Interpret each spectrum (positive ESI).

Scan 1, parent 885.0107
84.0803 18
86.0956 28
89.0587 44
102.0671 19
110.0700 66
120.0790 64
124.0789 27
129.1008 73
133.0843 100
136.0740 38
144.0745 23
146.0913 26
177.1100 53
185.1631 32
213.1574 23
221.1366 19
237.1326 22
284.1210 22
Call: Fragments with one fitting formula: 133.0843 C6H13O3+, 110.0700 C5H8N3+, 89.0587 C4H9O2+, 86.0956 C5H12N+, 84.0803 C5H10N+. No confident formula. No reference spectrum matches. Retention time: 4.8 min.

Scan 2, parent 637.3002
147.1150 9 "C11H15+"
239.0438 4 "C11H12O4P+"
337.0207 32 "C11H15O8P2+"
338.0239 3
393.0828 42 "C15H23O8P2+"
394.0855 7
469.1129 7 "C21H27O8P2+"
525.1755 34 "C25H35O8P2+"
526.1785 9
581.2378 100 "C29H43O8P2+ (loss of C4H8)"
582.2410 32
583.2441 6
637.2999 33 "C33H51O8P2+ (precursor)"
Call: Tentative composition C33H51O8P2+. Retention time: 7.9 min.
Candidates for C33H50O8P2 [M+H]+, with the chance of each: 0.47 CC(C)(C)c1ccc(OP2(=O)OCC3(CO2)COP(=O)(Oc2ccc(C(C)(C)C)cc2C(C)(C)C)OC3)c(C(C)(C)C)c1; 0.53 not listed

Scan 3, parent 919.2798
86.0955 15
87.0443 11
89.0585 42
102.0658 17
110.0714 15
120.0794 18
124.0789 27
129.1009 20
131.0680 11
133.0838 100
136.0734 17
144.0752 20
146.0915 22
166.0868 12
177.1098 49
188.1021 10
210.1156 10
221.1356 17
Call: Fragments with one fitting formula: 144.0752 C5H10N3O2+, 89.0585 C4H9O2+, 86.0955 C5H12N+. No confident formula. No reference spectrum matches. Retention time: 4.8 min.

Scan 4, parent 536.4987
250.2502 8 "C17H32N+"
262.2502 100 "C18H32N+"
263.2530 22
264.2652 12 "C18H34N+"
280.2606 17 "C18H34NO+"
281.2634 5
518.4867 4
Call: Tentatively the lipid Cer 34:2;O2 (C34H65NO3, [M+H]+). Retention time: 9.2 min.

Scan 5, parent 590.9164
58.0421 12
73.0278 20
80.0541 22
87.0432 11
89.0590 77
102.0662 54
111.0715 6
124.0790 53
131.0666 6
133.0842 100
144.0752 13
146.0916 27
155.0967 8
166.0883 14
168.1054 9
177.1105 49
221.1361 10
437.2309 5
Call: Fragments with one fitting formula: 144.0752 C5H10N3O2+, 89.0590 C4H9O2+, 87.0432 C4H7O2+, 73.0278 C3H5O2+. No confident formula. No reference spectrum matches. Retention time: 4.9 min.

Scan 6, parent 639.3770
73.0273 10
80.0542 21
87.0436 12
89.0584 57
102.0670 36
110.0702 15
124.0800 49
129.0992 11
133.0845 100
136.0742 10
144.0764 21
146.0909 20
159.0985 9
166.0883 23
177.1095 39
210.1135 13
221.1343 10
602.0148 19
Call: Fragments with one fitting formula: 146.0909 C5H12N3O2+, 133.0845 C6H13O3+, 110.0702 C5H8N3+, 89.0584 C4H9O2+, 87.0436 C4H7O2+, 73.0273 C3H5O2+. No confident formula. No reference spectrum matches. Retention time: 4.9 min.

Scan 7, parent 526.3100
98.9835 7 "H4O4P+"
155.0087 9 "C3H8O5P+"
173.0185 7 "C3H10O6P+"
184.0709 68 "C5H15NO4P+"
185.0766 5
242.0419 4
267.2608 5
341.3021 100 "C21H41O3+"
342.3029 19
343.3099 5
354.2976 12 "C21H40NO3+"
355.3005 5
421.2723 7
Call: Tentatively the lipid LPS 18:0 (C24H48NO9P, [M+H]+). Retention time: 6.5 min.

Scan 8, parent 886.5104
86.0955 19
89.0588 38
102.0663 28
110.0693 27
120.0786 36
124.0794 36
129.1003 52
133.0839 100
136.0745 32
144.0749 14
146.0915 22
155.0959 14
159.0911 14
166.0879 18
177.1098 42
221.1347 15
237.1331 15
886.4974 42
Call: Fragments with one fitting formula: 144.0749 C5H10N3O2+, 89.0588 C4H9O2+, 86.0955 C5H12N+. No confident formula. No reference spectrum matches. Retention time: 4.8 min.

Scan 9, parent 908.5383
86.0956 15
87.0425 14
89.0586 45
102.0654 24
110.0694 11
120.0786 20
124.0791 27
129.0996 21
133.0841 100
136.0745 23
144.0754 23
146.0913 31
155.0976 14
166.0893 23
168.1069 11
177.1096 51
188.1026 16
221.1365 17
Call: Fragments with one fitting formula: 144.0754 C5H10N3O2+, 89.0586 C4H9O2+, 87.0425 C4H7O2+, 86.0956 C5H12N+. No confident formula. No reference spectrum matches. Retention time: 4.8 min.

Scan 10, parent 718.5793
184.0713 17 "C9H12O4+•"
252.2669 7 "C17H34N+"
264.2664 32 "C18H34N+"
265.2691 5
266.2817 19 "C18H36N+"
272.2561 14 "C16H34NO2+"
282.2740 5
284.2917 26 "C18H38NO+"
302.3039 4
518.4830 8
520.5029 9 "C34H66NO2+"
521.5088 5
536.5013 5
538.5161 100 "C34H68NO3+"
539.5192 52
540.5239 6
556.5260 31 "C34H70NO4+"
557.5287 10
Call: Likely the lipid HexCer 34:0;O3 (C40H79NO9, [M+H]+). Retention time: 8.8 min.

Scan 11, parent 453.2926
85.1009 4
95.0845 8 "C7H11+"
112.9983 54 "CH6O4P+"
169.0227 53
170.0273 4
187.0345 8 "C4H12O6P+"
285.2762 5 "C18H37O2+"
339.2882 5
341.3020 100 "C21H41O3+"
342.3034 22
Call: Tentatively CCCCCCCCCCCCCCCCCC(=O)OCC(O)COP(=O)(O)OC or a related isomer (C22H45O7P, [M+H]+). Likely class: Glycerophospholipids. Retention time: 7.3 min.
Candidates for C22H45O7P [M+H]+, with the chance of each: 0.67 CCCCCCCCCCCCCCCCCC(=O)OCC(O)COP(=O)(O)OC; 0.03 CCCCCCCCCCCCCCCCCC(=O)OC(CO)COP(=O)(O)OC (in silico); 0.30 not listed

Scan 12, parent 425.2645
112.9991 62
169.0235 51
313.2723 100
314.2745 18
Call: Composition C20H42O7P+; not identified further. Retention time: 6.7 min.

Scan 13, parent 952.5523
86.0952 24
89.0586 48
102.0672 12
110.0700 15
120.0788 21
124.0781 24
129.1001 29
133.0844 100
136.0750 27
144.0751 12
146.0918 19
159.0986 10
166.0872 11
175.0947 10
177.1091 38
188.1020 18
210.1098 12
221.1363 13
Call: Fragments with one fitting formula: 144.0751 C5H10N3O2+, 133.0844 C6H13O3+, 110.0700 C5H8N3+, 89.0586 C4H9O2+, 86.0952 C5H12N+. No confident formula. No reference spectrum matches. Retention time: 4.9 min.

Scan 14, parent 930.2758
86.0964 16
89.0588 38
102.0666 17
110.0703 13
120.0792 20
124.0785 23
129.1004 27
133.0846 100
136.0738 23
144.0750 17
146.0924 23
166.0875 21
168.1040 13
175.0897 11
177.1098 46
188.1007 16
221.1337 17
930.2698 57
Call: Fragments with one fitting formula: 144.0750 C5H10N3O2+, 133.0846 C6H13O3+, 110.0703 C5H8N3+, 89.0588 C4H9O2+. No confident formula. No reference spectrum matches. Retention time: 4.9 min.

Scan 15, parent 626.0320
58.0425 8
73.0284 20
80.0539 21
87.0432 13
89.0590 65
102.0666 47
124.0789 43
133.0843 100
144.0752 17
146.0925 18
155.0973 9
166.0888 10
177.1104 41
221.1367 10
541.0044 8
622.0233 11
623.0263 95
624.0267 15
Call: Fragments with one fitting formula: 144.0752 C5H10N3O2+, 133.0843 C6H13O3+, 89.0590 C4H9O2+, 87.0432 C4H7O2+. No confident formula. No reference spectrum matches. Retention time: 4.9 min.

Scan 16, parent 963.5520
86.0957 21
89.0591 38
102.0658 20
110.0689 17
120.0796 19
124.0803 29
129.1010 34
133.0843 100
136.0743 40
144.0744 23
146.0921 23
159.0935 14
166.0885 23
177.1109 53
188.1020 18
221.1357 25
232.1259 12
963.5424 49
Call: Fragments with one fitting formula: 133.0843 C6H13O3+, 89.0591 C4H9O2+, 86.0957 C5H12N+. No confident formula. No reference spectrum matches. Retention time: 4.9 min.

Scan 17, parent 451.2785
83.0850 3
95.0838 4 "C7H11+"
109.1004 6 "C8H13+"
112.9984 59 "CH6O4P+"
121.1002 5 "C9H13+"
135.1142 5
149.1313 6 "C11H17+"
163.1458 3
169.0242 70 "C4H10O5P+"
170.0239 4
187.0351 10 "C4H12O6P+"
247.2412 3
265.2472 4
339.2861 100 "C21H39O3+"
340.2919 25
Call: Tentatively CCCCCCCCC=CCCCCCCCC(=O)OCC(O)COP(=O)(O)OC or a related isomer (C22H43O7P, [M+H]+). Likely class: Glycerophospholipids. Retention time: 6.8 min.
Candidates for C22H43O7P [M+H]+, with the chance of each: 0.66 CCCCCCCCC=CCCCCCCCC(=O)OCC(O)COP(=O)(O)OC; 0.07 CCCCCCCCC=CCCCCCCCC(=O)OC(CO)COP(=O)(O)OC; 0.27 not listed

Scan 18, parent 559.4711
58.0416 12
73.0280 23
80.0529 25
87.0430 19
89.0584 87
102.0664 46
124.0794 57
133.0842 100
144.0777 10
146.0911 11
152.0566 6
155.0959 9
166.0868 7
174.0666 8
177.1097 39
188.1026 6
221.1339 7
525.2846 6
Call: Fragments with one fitting formula: 146.0911 C5H12N3O2+, 89.0584 C4H9O2+, 87.0430 C4H7O2+, 73.0280 C3H5O2+. No confident formula. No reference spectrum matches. Retention time: 4.9 min.

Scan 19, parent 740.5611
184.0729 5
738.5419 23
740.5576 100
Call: Composition C40H79NNaO9+; not identified further. Another ion of the same compound would help confirm this. Retention time: 8.8 min.

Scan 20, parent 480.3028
104.1067 13 "C5H14NO+"
124.9355 6
155.0056 5
167.9791 11
184.0688 19
308.2918 17 "C20H38NO+"
309.2953 5
339.2848 100 "C21H39O3+"
340.2879 27
341.2930 5
421.2054 34
422.2143 5
Call: Tentative composition C23H47NO7P+. A better scan would help confirm this. Retention time: 6.3 min.

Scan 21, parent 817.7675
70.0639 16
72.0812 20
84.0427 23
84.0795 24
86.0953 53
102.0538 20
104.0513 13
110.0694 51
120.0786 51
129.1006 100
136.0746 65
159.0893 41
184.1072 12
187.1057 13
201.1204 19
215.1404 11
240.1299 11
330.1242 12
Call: Fragments with one fitting formula: 110.0694 C5H8N3+, 102.0538 C4H8NO2+, 86.0953 C5H12N+, 84.0795 C5H10N+, 70.0639 C4H8N+. No confident formula. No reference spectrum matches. Retention time: 5.1 min.

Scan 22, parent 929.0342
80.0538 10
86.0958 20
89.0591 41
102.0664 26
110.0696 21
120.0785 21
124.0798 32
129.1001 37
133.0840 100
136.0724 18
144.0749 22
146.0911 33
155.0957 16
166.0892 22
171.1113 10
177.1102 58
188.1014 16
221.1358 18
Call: Fragments with one fitting formula: 171.1113 C8H15N2O2+, 146.0911 C5H12N3O2+, 144.0749 C5H10N3O2+, 110.0696 C5H8N3+, 89.0591 C4H9O2+, 86.0958 C5H12N+. No confident formula. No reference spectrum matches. Retention time: 4.9 min.

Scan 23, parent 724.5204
105.0681 3
119.0837 5 "C9H11+"
129.0528 6 "C6H9O3+"
133.0992 4
147.1154 4
175.1457 3
203.1775 10 "C15H23+"
266.2839 9
269.2231 5 "C20H29+"
279.2643 17 "C19H35O+"
280.2699 4
330.2769 3
361.2704 100 "C23H37O3+"
362.2726 28
364.2592 19 "C25H34NO+"
365.2608 4
583.5013 12 "C39H67O3+"
584.5096 4 "C35H71NO3P+"
Call: Tentatively the lipid PE O-36:5 (C41H74NO7P, [M+H]+). Retention time: 9.2 min.

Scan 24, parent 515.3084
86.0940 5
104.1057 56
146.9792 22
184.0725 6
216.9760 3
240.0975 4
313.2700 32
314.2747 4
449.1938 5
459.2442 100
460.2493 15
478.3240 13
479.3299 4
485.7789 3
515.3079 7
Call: Neutral losses: C4H8 to 459.2442. Fragments with one fitting formula: 104.1057 C5H14NO+. No confident formula. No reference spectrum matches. Retention time: 6.2 min.

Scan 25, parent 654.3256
147.1150 4
337.0197 10 "C11H15O8P2+"
393.0832 18 "C15H23O8P2+"
394.0873 3
525.1772 24
526.1805 7
581.2378 100 "C29H43O8P2+ (loss of C4H11N)"
582.2394 33
583.2448 7
637.2997 82 "C33H51O8P2+ (loss of NH3)"
638.3015 33
639.3098 6
Call: Tentative composition C33H54NO8P2+. This spectrum alone may not be enough to confirm it. Retention time: 7.9 min.
Candidates for C33H50O8P2 [M+NH4]+, with the chance of each: 0.25 CC(C)(C)c1ccc(OP2(=O)OCC3(CO2)COP(=O)(Oc2ccc(C(C)(C)C)cc2C(C)(C)C)OC3)c(C(C)(C)C)c1; 0.75 not listed

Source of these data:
Source: Homo sapiens
Mass spectrometer: impact
This injection: material: intestinal biopsy; clinical group: inflammatory bowel disease
